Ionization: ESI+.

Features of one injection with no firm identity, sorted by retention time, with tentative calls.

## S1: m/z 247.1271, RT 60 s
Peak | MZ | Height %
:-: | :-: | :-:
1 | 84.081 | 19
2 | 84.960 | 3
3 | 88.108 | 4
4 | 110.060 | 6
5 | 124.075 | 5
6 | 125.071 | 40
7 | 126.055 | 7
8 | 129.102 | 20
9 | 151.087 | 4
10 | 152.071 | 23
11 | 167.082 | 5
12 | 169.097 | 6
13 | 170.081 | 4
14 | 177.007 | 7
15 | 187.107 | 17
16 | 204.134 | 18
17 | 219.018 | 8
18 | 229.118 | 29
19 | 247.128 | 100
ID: Candidate ion formulas, none certain: C10H19N2O5+, score 0.76. The first would be C10H18N2O5 as [M+H]+. Assuming C10H19N2O5+: fragment formulas: 229.118 C10H17N2O4+, 187.107 C8H15N2O3+, 170.081 C8H12NO3+, 169.097 C8H13N2O2+, 167.082 C8H11N2O2+, 152.071 C8H10NO2+, 151.087 C8H11N2O+, 129.102 C6H13N2O+, 126.055 C6H8NO2+, 125.071 C6H9N2O+, 124.075 C7H10NO+, 110.060 C6H8NO+, 84.081 C5H10N+.

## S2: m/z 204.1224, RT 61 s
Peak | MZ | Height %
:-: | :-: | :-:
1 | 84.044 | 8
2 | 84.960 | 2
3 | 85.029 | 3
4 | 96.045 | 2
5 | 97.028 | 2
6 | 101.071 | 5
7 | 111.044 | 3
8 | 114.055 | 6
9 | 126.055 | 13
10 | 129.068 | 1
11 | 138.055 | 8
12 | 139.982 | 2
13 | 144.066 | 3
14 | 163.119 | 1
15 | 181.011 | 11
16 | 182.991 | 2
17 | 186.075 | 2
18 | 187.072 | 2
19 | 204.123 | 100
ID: Ion formula probably C9H18NO4+. Estimated probability 0.76.
Peak assignments: m/z 84.044 C4H6NO+ (C5H12O3 lost) | m/z 85.029 C4H5O2+ (C5H13NO2 lost) | m/z 96.045 C5H6NO+ (C4H12O3 lost) | m/z 97.028 C5H5O2+ (C4H13NO2 lost) | m/z 111.044 C6H7O2+ (C3H11NO2 lost) | m/z 114.055 C5H8NO2+ (C4H10O2 lost) | m/z 126.055 C6H8NO2+ (C3H10O2 lost) | m/z 138.055 C7H8NO2+ (C2H10O2 lost) | m/z 144.066 C6H10NO3+ (C3H8O lost) | m/z 204.123 C9H18NO4+ (precursor)

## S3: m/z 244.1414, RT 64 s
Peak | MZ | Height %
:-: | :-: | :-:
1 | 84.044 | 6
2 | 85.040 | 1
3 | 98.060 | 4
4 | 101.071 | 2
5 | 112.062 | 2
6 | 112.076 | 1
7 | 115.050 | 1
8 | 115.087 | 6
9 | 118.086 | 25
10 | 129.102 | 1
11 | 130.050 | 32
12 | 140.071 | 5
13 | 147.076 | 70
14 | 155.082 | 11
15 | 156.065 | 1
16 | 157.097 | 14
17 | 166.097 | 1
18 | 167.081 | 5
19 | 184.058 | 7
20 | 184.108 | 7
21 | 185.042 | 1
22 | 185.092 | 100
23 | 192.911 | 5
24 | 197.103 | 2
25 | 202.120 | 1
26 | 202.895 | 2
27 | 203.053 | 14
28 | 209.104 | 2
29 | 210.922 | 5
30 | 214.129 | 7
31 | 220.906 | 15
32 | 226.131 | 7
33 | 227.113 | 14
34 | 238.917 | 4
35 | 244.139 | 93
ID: Low-mass fragments fit 147.076 C5H11N2O3+, 115.087 C5H11N2O+, 84.044 C4H6NO+.

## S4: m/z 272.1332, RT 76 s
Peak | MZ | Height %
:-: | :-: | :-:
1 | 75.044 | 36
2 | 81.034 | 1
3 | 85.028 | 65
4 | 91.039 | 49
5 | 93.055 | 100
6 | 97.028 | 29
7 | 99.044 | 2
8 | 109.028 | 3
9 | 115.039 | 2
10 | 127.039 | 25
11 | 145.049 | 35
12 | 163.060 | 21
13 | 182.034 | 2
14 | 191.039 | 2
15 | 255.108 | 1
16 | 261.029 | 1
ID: [M+NH4]+ of C9H18O8; a weak lead is 2-(alpha-galactosyl)glycerol, OCC(CO)OC1OC(CO)C(O)C(O)C1O or something close to it. Likely class: Glycerolipids. Estimated probability 0.60.
Candidates for C9H18O8 [M+NH4]+, with the chance of each: 2-(alpha-galactosyl)glycerol, OCC(CO)OC1OC(CO)C(O)C(O)C1O 60% | OCC(O)COC1OC(CO)C(O)C(O)C1O 19% | other 21%
Peak assignments: m/z 75.044 C3H7O2+ (C6H15NO6 lost) | m/z 85.028 C4H5O2+ (C5H17NO6 lost) | m/z 91.039 C3H7O3+ (C6H15NO5 lost) | m/z 93.055 C3H9O3+ (C6H13NO5 lost) | m/z 97.028 C5H5O2+ (C4H17NO6 lost) | m/z 127.039 C6H7O3+ (C3H15NO5 lost) | m/z 145.049 C6H9O4+ (C3H13NO4 lost) | m/z 163.060 C6H11O5+ (C3H11NO3 lost)

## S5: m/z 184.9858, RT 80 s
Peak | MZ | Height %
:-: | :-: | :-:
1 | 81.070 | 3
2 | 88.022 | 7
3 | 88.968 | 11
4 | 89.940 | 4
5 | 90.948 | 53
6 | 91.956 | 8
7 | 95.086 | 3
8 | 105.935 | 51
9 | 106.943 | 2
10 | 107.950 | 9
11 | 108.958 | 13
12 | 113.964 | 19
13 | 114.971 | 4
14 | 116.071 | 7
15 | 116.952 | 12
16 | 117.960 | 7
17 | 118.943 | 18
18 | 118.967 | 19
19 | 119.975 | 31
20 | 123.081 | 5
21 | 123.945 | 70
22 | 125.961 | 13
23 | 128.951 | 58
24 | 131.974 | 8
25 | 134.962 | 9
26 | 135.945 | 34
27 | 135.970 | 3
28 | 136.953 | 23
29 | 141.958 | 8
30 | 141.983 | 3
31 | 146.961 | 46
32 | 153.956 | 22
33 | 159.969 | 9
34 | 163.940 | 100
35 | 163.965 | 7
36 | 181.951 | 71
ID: Reads as inorganic or metal-containing ion. Estimated probability 0.80.

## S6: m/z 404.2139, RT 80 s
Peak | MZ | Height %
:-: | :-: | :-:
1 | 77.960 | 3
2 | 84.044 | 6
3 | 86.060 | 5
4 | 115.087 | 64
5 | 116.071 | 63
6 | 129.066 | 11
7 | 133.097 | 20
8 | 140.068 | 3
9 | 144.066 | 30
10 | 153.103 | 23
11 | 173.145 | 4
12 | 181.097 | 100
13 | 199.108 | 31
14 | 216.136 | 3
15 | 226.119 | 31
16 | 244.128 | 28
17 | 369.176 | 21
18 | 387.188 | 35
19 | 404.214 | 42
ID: C16H30N5O7+; most likely C16H29N5O7 as [M+H]+. No structure assigned. Estimated probability 0.86.
Peak assignments: m/z 84.044 C4H6NO+ | m/z 86.060 C4H8NO+ | m/z 115.087 C5H11N2O+ | m/z 116.071 C5H10NO2+ | m/z 129.066 C5H9N2O2+ | m/z 133.097 C5H13N2O2+ | m/z 144.066 C6H10NO3+ | m/z 153.103 C8H13N2O+ | m/z 181.097 C9H13N2O2+ | m/z 199.108 C9H15N2O3+ | m/z 226.119 C10H16N3O3+ (C6H14N2O4 lost) | m/z 244.128 C10H18N3O4+ (C6H12N2O3 lost) | m/z 369.176 C16H25N4O6+ (H2O + NH3 lost) | m/z 387.188 C16H27N4O7+ (NH3 lost) | m/z 404.214 C16H30N5O7+ (precursor)

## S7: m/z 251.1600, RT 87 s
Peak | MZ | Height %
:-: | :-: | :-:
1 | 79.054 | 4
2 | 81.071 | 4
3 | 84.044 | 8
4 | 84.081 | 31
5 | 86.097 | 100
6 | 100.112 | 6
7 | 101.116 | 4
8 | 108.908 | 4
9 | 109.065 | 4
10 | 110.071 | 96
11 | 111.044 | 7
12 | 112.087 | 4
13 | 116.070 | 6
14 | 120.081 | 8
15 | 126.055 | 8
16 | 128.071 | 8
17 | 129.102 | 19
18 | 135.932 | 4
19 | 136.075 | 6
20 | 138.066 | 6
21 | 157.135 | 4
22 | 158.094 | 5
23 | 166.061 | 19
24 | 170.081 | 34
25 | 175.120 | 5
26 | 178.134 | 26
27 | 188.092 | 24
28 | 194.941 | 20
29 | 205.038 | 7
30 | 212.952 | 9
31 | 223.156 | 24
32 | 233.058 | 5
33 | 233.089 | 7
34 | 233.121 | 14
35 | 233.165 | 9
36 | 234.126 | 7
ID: Low-mass fragments fit 116.070 C5H10NO2+, 100.112 C6H14N+, 86.097 C5H12N+, 84.081 C5H10N+.

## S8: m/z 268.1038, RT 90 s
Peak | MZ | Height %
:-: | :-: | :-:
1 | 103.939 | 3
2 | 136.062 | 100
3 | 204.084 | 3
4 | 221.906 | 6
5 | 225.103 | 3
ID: C10H14N5O4+; most likely C10H13N5O4 as [M+H]+. No structure assigned. Estimated probability 0.76.
Candidates for C10H13N5O4 [M+H]+, with the chance of each: Adenosine, Nc1ncnc2c1ncn2C1OC(CO)C(O)C1O 30% | 2-(hydroxymethyl)-5-(2-imino-1H-purin-9-yl)oxolane-3,4-diol, N=c1nc2c(c[nH]1)ncn2C1OC(CO)C(O)C1O 5% | other 65%
Peak assignments: m/z 136.062 C5H6N5+ (C5H8O4 lost)

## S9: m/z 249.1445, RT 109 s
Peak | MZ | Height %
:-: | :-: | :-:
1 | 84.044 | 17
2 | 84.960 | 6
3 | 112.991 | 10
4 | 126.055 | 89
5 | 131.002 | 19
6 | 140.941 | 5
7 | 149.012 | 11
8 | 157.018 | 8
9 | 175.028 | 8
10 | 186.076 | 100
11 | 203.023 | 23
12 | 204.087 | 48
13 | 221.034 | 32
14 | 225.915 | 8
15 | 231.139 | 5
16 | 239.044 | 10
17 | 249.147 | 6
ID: Precursor loses C2H7N to 204.087. Low-mass fragments fit 84.044 C4H6NO+. Candidate ion formulas, none certain: C10H21N2O5+, score 0.26.

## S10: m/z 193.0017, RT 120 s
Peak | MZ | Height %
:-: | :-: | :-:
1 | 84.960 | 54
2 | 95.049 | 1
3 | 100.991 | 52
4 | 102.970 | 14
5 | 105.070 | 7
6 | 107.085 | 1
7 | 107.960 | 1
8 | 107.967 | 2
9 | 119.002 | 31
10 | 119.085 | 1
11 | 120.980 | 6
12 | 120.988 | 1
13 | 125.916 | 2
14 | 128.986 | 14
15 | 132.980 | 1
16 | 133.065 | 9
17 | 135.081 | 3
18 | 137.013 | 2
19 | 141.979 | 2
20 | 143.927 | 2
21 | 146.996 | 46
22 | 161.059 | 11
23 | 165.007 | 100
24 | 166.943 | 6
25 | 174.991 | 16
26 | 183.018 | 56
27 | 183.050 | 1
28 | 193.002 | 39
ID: Likely calcium adduct ion: CaC4H9O6+. Estimated probability 0.97.

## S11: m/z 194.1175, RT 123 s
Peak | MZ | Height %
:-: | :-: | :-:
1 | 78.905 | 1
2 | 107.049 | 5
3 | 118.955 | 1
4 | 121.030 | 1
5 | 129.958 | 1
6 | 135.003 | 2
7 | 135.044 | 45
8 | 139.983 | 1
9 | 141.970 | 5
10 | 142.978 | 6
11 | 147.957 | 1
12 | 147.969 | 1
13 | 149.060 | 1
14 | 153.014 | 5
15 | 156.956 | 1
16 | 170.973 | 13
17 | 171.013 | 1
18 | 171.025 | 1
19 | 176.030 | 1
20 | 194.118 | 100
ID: The ion is C11H16NO2+. A better scan would help confirm this. Estimated probability 0.98.
Peak assignments: m/z 107.049 C7H7O+ (C4H9NO lost) | m/z 135.044 C8H7O2+ (C3H9N lost) | m/z 194.118 C11H16NO2+ (precursor)

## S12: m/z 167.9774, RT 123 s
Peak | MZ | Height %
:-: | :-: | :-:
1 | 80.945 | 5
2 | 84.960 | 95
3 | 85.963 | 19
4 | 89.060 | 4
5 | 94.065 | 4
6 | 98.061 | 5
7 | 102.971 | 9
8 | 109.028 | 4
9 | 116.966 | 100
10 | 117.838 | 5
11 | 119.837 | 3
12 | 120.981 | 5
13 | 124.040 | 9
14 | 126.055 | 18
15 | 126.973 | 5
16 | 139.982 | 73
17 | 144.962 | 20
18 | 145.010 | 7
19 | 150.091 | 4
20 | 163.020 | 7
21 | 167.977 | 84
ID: Reads as inorganic or metal-containing ion. A better scan would help confirm this. Estimated probability 0.76.

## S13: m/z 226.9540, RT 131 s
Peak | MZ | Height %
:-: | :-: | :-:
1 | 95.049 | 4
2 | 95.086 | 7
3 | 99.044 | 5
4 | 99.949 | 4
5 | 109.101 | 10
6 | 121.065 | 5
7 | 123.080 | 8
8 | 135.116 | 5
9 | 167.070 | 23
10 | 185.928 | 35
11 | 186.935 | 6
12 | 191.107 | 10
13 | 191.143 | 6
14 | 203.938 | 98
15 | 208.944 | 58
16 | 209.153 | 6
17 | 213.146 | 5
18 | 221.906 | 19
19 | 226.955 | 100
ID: Precursor loses H2O to 208.944.

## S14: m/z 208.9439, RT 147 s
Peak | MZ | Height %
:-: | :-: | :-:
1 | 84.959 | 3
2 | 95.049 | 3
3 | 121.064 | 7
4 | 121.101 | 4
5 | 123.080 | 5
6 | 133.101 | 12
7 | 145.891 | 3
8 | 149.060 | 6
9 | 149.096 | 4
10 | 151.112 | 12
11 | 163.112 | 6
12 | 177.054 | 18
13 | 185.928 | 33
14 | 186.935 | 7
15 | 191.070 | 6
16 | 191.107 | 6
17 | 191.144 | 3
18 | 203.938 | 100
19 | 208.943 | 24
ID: Unassigned.

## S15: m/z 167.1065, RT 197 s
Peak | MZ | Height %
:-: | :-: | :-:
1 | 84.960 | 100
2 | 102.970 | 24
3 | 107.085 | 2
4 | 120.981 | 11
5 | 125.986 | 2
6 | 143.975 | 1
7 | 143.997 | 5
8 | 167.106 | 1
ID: Ion formula probably C10H15O2+. Some main peaks are unassigned, so the spectrum may be mixed.
